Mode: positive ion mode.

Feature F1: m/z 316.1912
81.070 53 C6H9+
84.081 212 C5H10N+
93.070 61 C7H9+
105.070 46 C8H9+
119.086 52 C9H11+ (C10H15NO3 lost)
124.076 64 C7H10NO+ (C12H16O2 lost)
147.116 57 C11H15+ (C8H11NO3 lost)
148.076 163 C9H10NO+ (C10H16O2 lost)
149.060 177 C9H9O2+ (C10H17NO lost)
166.087 189 C9H12NO2+ (C10H14O lost)
174.090 46
194.081 178 C10H12NO3+ (C9H14 lost)
232.929 41
245.154 49 C16H21O2+ (C3H5NO lost)
245.732 41
257.128 67
295.675 45
316.190 999 C19H26NO3+ (precursor)
Identity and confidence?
Best ion formula, uncertain: C19H26NO3+. Retention 3.5 min.

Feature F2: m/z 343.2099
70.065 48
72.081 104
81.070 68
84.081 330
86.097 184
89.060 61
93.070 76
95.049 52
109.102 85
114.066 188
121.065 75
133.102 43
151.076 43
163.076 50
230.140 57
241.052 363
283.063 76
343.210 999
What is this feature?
Fragments with one fitting formula: 133.102 C10H13+, 121.065 C8H9O+, 114.066 C4H8N3O+, 109.102 C8H13+, 93.070 C7H9+, 89.060 C4H9O2+, 86.097 C5H12N+, 84.081 C5H10N+, 81.070 C6H9+, 72.081 C4H10N+, 70.065 C4H8N+. Formula: undetermined. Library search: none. Retention 3.2 min.

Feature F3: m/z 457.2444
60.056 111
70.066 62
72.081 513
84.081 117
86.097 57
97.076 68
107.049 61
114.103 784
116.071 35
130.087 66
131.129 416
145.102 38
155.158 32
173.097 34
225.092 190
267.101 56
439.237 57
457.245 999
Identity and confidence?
Ranked ion formulas (unconfirmed): C24H33N4O5+ (92% of fragment height). The first would be C24H32N4O5 as [M+H]+. Under C24H33N4O5+: fragment formulas: 439.237 C24H31N4O4+, 225.092 C15H13O2+, 173.097 C12H13O+, 145.102 C11H13+, 131.129 C5H15N4+, 130.087 C6H12NO2+, 116.071 C5H10NO2+, 114.103 C5H12N3+, 107.049 C7H7O+, 97.076 C5H9N2+, 86.097 C5H12N+, 84.081 C5H10N+, 72.081 C4H10N+, 70.066 C4H8N+. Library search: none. Retention 3.5 min.

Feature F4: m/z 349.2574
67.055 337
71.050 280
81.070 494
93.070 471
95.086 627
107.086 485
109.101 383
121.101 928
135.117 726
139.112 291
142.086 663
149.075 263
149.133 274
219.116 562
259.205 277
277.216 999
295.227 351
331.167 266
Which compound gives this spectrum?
Precursor loses 3 H2O to 295.227. Fragments with one fitting formula: 149.133 C11H17+, 142.086 C7H12NO2+, 135.117 C10H15+, 121.101 C9H13+, 109.101 C8H13+, 107.086 C8H11+, 95.086 C7H11+, 93.070 C7H9+, 81.070 C6H9+, 71.050 C4H7O+, 67.055 C5H7+. Formula: undetermined. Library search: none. Retention 3.6 min.

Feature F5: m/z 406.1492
81.070 378 C6H9+
93.070 139 C7H9+
95.086 232 C7H11+
105.070 155 C8H9+
107.086 175 C8H11+
109.065 128 C7H9O+
109.101 133 C8H13+
147.117 158 C11H15+
149.060 498 C9H9O2+
161.060 244 C10H9O2+
171.117 174 C13H15+
195.065 613 C10H11O4+
203.070 559 C12H11O3+
211.148 127 C16H19+ (C4H5NO8 lost)
274.726 132
335.222 136
371.114 999 C20H19O7+ (H2O + NH3 lost)
388.209 206
Best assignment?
Best ion formula, uncertain: C20H24NO8+. Retention 3.8 min.

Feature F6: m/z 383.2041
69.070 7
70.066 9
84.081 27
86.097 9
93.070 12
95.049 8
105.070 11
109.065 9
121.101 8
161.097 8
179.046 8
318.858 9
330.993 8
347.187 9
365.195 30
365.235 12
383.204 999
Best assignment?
Precursor loses H2O to 365.195. Fragments with one fitting formula: 121.101 C9H13+, 109.065 C7H9O+, 105.070 C8H9+, 93.070 C7H9+, 86.097 C5H12N+, 84.081 C5H10N+, 70.066 C4H8N+, 69.070 C5H9+. Formula: undetermined. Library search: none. Retention 3.4 min.

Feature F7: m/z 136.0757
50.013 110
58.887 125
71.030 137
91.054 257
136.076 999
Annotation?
The ion is C8H10NO+. Retention 3.3 min.

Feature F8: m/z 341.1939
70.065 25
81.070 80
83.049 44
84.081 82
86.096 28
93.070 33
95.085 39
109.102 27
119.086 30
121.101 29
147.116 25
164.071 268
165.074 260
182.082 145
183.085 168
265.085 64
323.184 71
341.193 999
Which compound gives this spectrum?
Precursor loses H2O to 323.184. Fragments with one fitting formula: 121.101 C9H13+, 119.086 C9H11+, 109.102 C8H13+, 95.085 C7H11+, 93.070 C7H9+, 86.096 C5H12N+, 84.081 C5H10N+, 83.049 C5H7O+, 81.070 C6H9+, 70.065 C4H8N+. Formula: undetermined. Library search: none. Retention 3.3 min.

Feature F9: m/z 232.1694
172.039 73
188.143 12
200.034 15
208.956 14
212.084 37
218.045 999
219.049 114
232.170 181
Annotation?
Best ion formula, uncertain: C15H22NO+. Another ion of the same compound would help confirm this. Some main peaks are unassigned, so the spectrum may be mixed. Retention 3.5 min.

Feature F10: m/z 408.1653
72.081 12
84.081 18
89.060 17
93.070 13
95.086 12
100.076 19
103.075 16
137.061 12
253.086 17
271.097 49 C16H15O4+ (C4H11NO4 lost)
281.081 87 C17H13O4+ (C3H13NO4 lost)
313.106 525 C18H17O5+ (C2H9NO3 lost)
314.110 49
327.121 32
355.118 999 C20H19O6+ (2 H2O + NH3 lost)
356.121 92
373.129 160 C20H21O7+ (H2O + NH3 lost)
374.131 15
What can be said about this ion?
Tentatively COc1cc(CCC(=O)O)cc(-c2cc(CCC(=O)O)cc(OC)c2O)c1O (C20H22O8, [M+NH4]+). Class: Phenylpropanoic acids. Retention 3.5 min.
Structure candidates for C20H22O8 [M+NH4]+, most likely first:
- COc1cc(CCC(=O)O)cc(-c2cc(CCC(=O)O)cc(OC)c2O)c1O: 0.63
- none of these: 0.37

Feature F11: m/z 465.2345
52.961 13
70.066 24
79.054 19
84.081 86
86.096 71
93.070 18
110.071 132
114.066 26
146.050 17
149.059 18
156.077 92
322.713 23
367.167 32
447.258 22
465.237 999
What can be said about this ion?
Best ion formula, uncertain: C25H34N2NaO5+. Another ion of the same compound would help confirm this. Retention 3.3 min.

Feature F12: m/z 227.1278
67.055 73 C5H7+ (C7H12O4 lost)
83.049 74 C5H7O+ (C7H12O3 lost)
84.960 219
90.977 442
111.044 414 C6H7O2+ (C6H12O2 lost)
111.080 153 C7H11O+ (C5H8O3 lost)
121.101 999 C9H13+ (C3H6O4 lost)
135.117 79 C10H15+ (C2H4O4 lost)
145.101 149 C11H13+ (CH6O4 lost)
149.096 66 C10H13O+ (C2H6O3 lost)
153.128 220 C10H17O+ (C2H2O3 lost)
162.008 192
163.112 526 C11H15O+ (CH2O2 + H2O lost)
163.940 85
181.122 323 C11H17O2+ (CH2O2 lost)
191.107 347 C12H15O2+ (2 H2O lost)
209.118 153 C12H17O3+ (H2O lost)
227.128 191 C12H19O4+ (precursor)
What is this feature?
Likely formula C12H18O4 ([M+H]+, ion C12H19O4+). Retention 3.5 min.

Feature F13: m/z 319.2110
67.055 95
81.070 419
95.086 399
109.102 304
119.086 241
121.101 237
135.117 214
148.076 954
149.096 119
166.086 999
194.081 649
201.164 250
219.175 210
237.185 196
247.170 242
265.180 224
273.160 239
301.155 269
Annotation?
Likely formula C16H30O6 ([M+H]+, ion C16H31O6+). Retention 3.7 min.

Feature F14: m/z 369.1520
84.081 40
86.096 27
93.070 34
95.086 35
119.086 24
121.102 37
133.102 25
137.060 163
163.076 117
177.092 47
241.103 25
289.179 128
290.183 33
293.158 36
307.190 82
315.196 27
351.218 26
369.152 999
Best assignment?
Fragments with one fitting formula: 133.102 C10H13+, 121.102 C9H13+, 119.086 C9H11+, 95.086 C7H11+, 93.070 C7H9+, 86.096 C5H12N+, 84.081 C5H10N+. Formula: undetermined. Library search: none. Retention 3.9 min.

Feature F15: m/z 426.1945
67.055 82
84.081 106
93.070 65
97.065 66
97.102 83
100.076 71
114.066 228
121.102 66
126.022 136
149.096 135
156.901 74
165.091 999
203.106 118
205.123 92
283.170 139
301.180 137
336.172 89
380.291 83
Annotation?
Fragments with one fitting formula: 149.096 C10H13O+, 121.102 C9H13+, 114.066 C4H8N3O+, 100.076 C5H10NO+, 97.102 C7H13+, 97.065 C6H9O+, 93.070 C7H9+, 84.081 C5H10N+, 67.055 C5H7+. Formula: undetermined. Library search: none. Retention 3.9 min.

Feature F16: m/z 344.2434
67.055 19
69.070 41 C5H9+
81.070 77 C6H9+
84.081 44 C5H10N+
86.096 21
95.086 40
97.065 21
107.085 22
109.101 23
121.101 19
123.080 24
146.058 159
147.061 19
202.084 999
203.087 234
281.162 73
325.152 242
326.154 163
What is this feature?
Best ion formula, uncertain: C18H34NO5+. This scan alone may not settle the call. Retention 3.5 min.

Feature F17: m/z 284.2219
55.055 27 C4H7+
70.066 36 C4H8N+
81.070 43 C6H9+
84.081 146 C5H10N+
86.097 36 C5H12N+ (C11H18O3 lost)
89.060 32
97.065 30 C6H9O+ (C10H21NO2 lost)
98.097 29 C6H12N+ (C10H18O3 lost)
105.070 37 C8H9+ (C8H21NO3 lost)
107.086 34 C8H11+ (C8H19NO3 lost)
111.044 49 C6H7O2+ (C10H23NO lost)
121.065 33 C8H9O+ (C8H21NO2 lost)
133.101 30 C10H13+ (C6H17NO3 lost)
169.099 29
239.175 152
248.201 44 C16H26NO+ (2 H2O lost)
266.211 108 C16H28NO2+ (H2O lost)
284.222 999 C16H30NO3+ (precursor)
Identity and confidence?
Likely formula C16H29NO3 ([M+H]+, ion C16H30NO3+). Retention 3.1 min.

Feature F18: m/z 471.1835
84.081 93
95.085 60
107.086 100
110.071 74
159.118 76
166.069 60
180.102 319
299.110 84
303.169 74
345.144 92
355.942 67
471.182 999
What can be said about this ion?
Fragments with one fitting formula: 159.118 C12H15+, 110.071 C5H8N3+, 107.086 C8H11+, 95.085 C7H11+, 84.081 C5H10N+. Formula: undetermined. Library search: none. Retention 3.9 min.

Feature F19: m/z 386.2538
81.070 999 C6H9+
91.054 378 C7H7+
93.070 273 C7H9+
95.086 446 C7H11+
105.070 370 C8H9+
107.085 391 C8H11+
109.065 920 C7H9O+
117.070 401 C9H9+
119.086 455 C9H11+
121.101 246 C9H13+
133.101 359 C10H13+
135.117 267 C10H15+
147.117 282 C11H15+
161.096 402 C11H13O+
189.127 309 C13H17O+ (C7H19NO5 lost)
258.069 293
315.195 261 C20H27O3+ (H9NO3 lost)
333.170 267
Best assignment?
Best ion formula, uncertain: C20H36NO6+. Retention 3.9 min.

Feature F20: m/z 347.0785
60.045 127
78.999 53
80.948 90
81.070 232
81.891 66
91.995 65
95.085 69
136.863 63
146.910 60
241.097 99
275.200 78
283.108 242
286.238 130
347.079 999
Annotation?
The ion is C13H16N4NaO4S+. Another ion of the same compound would help confirm this. Retention 4.0 min.

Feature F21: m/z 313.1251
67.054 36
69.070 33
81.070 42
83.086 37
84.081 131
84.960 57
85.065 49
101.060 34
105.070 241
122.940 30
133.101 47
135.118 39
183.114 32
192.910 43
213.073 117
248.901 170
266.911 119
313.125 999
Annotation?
Fragments with one fitting formula: 135.118 C10H15+, 133.101 C10H13+, 105.070 C8H9+, 101.060 C5H9O2+, 85.065 C5H9O+, 84.081 C5H10N+, 83.086 C6H11+, 81.070 C6H9+, 69.070 C5H9+, 67.054 C5H7+. Formula: undetermined. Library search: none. Retention 3.4 min.

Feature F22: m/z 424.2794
74.072 71
81.070 64 C6H9+
90.977 85
95.050 53 C6H7O+
95.060 46 C5H7N2+
110.072 345 C5H8N3+
114.066 52 C4H8N3O+
119.085 50 C9H11+
131.086 56 C10H11+
133.101 52 C10H13+
156.077 196 C6H10N3O2+
283.029 46
342.212 46
353.249 91
371.260 47
378.276 197 C21H36N3O3+ (CH2O2 lost)
406.218 52
424.280 999 C22H38N3O5+ (precursor)
What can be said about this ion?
Likely formula C22H37N3O5 ([M+H]+, ion C22H38N3O5+). This scan alone may not settle the call. Retention 3.6 min.
Structure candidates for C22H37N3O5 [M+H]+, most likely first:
- O=C(O)CCCCCCCCCCCCCCC(=O)NC(Cc1cnc[nH]1)C(=O)O (in silico): 0.14
- none of these: 0.86

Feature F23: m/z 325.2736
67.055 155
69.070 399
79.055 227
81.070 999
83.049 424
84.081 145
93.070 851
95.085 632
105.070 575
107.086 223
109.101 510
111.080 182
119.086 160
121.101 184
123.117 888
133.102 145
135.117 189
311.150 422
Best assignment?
Fragments with one fitting formula: 135.117 C10H15+, 123.117 C9H15+, 121.101 C9H13+, 119.086 C9H11+, 109.101 C8H13+, 107.086 C8H11+, 105.070 C8H9+, 95.085 C7H11+, 93.070 C7H9+, 84.081 C5H10N+, 83.049 C5H7O+, 81.070 C6H9+, 79.055 C6H7+, 69.070 C5H9+, 67.055 C5H7+. Formula: undetermined. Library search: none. Retention 3.7 min.

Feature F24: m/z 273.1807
67.055 67 C5H7+
86.096 187 C5H12N+ (C8H13NO4 lost)
114.091 44 C6H12NO+ (C7H13NO3 lost)
119.086 54 C9H11+ (C4H14N2O4 lost)
132.102 58 C6H14NO2+ (C7H11NO2 lost)
145.100 49 C11H13+ (C2H12N2O4 lost)
158.927 51
163.039 333
168.138 385 C10H18NO+ (C3H7NO3 lost)
194.155 165 C12H20NO+ (CH5NO3 lost)
204.933 77
212.164 54 C12H22NO2+ (CH3NO2 lost)
222.943 43
232.928 416
237.160 999 C13H21N2O2+ (2 H2O lost)
250.939 277
255.172 337 C13H23N2O3+ (H2O lost)
256.133 150
Which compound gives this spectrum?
Best ion formula, uncertain: C13H25N2O4+. Another ion of the same compound would help confirm this. Retention 3.4 min.

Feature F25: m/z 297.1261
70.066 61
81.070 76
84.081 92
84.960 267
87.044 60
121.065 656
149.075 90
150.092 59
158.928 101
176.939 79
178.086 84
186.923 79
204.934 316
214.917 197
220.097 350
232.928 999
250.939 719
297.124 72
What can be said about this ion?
Best ion formula, uncertain: C14H21N2O3S+. This scan alone may not settle the call. Some main peaks are unassigned, so the spectrum may be mixed. Retention 3.5 min.
